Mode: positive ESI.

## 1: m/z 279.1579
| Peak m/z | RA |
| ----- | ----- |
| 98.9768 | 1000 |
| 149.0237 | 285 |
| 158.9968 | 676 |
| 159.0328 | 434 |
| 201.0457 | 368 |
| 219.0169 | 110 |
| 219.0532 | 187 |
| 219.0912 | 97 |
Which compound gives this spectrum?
Likely calcium adduct ion: CaC10H27N2O4+. Estimated probability 0.73. It comes off at 18.7 min.

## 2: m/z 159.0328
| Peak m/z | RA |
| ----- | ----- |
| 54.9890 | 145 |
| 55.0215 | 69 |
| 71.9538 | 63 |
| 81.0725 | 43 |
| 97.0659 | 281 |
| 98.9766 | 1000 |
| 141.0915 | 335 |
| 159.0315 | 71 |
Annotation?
Likely inorganic or metal-containing ion. This scan alone may not settle the call. Estimated probability 0.61. It comes off at 18.6 min.

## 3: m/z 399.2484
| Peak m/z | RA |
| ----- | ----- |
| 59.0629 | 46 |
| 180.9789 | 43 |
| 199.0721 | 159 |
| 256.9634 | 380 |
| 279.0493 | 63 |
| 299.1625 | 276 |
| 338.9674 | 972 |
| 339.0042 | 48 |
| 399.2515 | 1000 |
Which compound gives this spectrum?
Best ion formula, uncertain: C18H40O7P+. It comes off at 18.8 min.

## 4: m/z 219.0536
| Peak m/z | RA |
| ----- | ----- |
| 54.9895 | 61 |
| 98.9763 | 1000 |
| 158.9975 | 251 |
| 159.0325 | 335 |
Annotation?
Likely metal adduct ion. Estimated probability 0.60. It comes off at 18.2 min.

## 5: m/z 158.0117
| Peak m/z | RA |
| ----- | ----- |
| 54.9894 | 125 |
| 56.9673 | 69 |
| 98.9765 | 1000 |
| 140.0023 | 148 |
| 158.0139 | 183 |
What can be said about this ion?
Likely inorganic or metal-containing ion. Estimated probability 0.80. It comes off at 18.3 min.

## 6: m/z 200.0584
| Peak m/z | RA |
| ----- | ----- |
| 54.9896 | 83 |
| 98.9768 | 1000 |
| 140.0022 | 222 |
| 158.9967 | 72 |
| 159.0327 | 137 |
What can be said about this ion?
Likely calcium adduct ion: CaC7H14NO3+. Estimated probability 0.58. It comes off at 18.7 min.

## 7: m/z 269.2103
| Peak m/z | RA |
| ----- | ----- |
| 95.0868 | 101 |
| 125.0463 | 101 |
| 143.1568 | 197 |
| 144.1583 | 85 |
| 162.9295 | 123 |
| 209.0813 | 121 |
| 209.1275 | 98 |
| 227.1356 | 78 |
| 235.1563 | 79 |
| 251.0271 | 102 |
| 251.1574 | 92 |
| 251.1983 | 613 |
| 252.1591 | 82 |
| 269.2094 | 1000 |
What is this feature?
Best ion formula, uncertain: C16H29O3+. It comes off at 18.6 min.

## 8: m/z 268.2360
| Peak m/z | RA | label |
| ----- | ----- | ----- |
| 84.0816 | 155 | C5H10N+ |
| 108.0806 | 221 | C7H10N+ |
| 125.1102 | 215 |  |
| 126.0926 | 267 | C7H12NO+ |
| 142.1245 | 165 |  |
| 143.1541 | 1000 | C8H19N2+ |
| 149.0219 | 191 |  |
| 152.1070 | 181 | C9H14NO+ |
| 167.1524 | 149 |  |
| 209.1652 | 367 | C12H21N2O+ (C3H9N lost) |
| 233.1535 | 170 |  |
| 250.1829 | 131 |  |
| 251.1268 | 177 |  |
| 251.1872 | 543 |  |
Annotation?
Best ion formula, uncertain: C15H30N3O+. Another ion of the same compound would help confirm this. Estimated probability 0.59. It comes off at 18.2 min.

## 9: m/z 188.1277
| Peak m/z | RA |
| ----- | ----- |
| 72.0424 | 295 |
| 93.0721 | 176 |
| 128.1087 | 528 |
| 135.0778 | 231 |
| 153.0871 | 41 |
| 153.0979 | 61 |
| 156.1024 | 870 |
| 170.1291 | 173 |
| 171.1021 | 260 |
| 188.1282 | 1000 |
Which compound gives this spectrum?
The ion is C9H18NO3+. This scan alone may not settle the call. It comes off at 18.4 min.

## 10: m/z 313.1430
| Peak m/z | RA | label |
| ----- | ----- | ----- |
| 91.0556 | 724 | C7H7+ |
| 149.0230 | 1000 | C8H5O3+ |
| 205.0865 | 238 | C12H13O3+ |
| 239.0677 | 52 |  |
| 313.1435 | 375 | C19H21O4+ precursor |
Which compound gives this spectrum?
[M+H]+ of C19H20O4; probably Benzyl butyl phthalate, CCCCOC(=O)c1ccccc1C(=O)OCc1ccccc1 or a near isomer. Likely class: Benzene and substituted derivatives. Estimated probability 0.81. It comes off at 18.6 min.
Ranked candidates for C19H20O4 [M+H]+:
45% Benzyl butyl phthalate, CCCCOC(=O)c1ccccc1C(=O)OCc1ccccc1
55% none of these

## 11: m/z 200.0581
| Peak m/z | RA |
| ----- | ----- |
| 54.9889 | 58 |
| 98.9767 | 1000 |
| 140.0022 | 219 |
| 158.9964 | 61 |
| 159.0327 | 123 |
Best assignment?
Likely calcium adduct ion: CaC7H14NO3+. Estimated probability 0.58. It comes off at 18.2 min.

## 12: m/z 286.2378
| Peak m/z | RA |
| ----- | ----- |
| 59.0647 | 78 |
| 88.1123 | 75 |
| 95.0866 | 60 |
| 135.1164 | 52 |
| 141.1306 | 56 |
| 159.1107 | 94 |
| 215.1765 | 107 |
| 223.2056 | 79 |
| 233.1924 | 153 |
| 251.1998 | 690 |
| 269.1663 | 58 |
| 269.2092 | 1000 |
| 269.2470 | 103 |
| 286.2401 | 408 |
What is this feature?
By mass alone: 95.0866 C7H11+, 88.1123 C5H14N+. Formula: undetermined. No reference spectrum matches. It comes off at 18.3 min.

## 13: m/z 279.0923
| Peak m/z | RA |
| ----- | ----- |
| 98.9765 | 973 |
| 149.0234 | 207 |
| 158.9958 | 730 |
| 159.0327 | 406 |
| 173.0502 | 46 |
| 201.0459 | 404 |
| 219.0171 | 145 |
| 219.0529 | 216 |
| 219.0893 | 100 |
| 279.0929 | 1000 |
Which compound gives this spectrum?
The ion is C18H16OP+. Much of the strong signal is not assigned to this ion. It comes off at 18.3 min.

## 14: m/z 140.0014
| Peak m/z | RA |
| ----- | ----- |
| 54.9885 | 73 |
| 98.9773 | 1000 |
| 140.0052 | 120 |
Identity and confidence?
Likely inorganic or metal-containing ion. Estimated probability 0.80. It comes off at 18.5 min.

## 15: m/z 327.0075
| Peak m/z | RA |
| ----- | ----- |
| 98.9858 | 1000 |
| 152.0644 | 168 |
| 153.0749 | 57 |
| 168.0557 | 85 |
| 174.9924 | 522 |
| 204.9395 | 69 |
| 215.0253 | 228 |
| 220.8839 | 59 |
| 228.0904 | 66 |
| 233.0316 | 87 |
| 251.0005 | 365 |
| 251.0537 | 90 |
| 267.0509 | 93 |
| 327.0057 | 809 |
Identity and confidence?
Likely formula C9H18Cl3O4P ([M+H]+, ion C9H19Cl3O4P+). It comes off at 18.4 min.

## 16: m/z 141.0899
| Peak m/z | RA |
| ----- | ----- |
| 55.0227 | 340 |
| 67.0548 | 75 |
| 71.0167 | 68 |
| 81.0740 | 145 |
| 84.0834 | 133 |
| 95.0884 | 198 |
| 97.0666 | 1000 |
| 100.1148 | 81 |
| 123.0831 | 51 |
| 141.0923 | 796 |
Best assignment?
The ion is C8H13O2+. This scan alone may not settle the call. It comes off at 18.2 min.

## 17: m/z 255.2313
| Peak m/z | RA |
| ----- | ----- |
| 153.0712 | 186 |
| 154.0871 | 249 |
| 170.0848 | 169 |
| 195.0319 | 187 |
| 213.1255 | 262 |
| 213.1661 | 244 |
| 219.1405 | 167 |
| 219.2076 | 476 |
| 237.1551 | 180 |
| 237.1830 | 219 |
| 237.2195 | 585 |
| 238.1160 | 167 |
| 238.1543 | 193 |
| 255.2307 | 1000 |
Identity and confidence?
Formula: undetermined. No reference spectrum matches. It comes off at 18.3 min.

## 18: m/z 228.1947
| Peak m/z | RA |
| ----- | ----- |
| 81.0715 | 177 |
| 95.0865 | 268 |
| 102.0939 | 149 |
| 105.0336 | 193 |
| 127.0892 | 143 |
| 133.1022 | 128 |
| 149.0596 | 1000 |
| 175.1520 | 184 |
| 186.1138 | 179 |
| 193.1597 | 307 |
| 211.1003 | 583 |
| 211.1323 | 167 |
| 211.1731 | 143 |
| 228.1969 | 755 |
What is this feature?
Best ion formula, uncertain: C13H26NO2+. This scan alone may not settle the call. It comes off at 18.5 min.

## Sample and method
Organism or sample type: Homo sapiens
Dose: 1 uM
Material: white adipose tissue
Method: positive ion mode
Time: 7 days
Data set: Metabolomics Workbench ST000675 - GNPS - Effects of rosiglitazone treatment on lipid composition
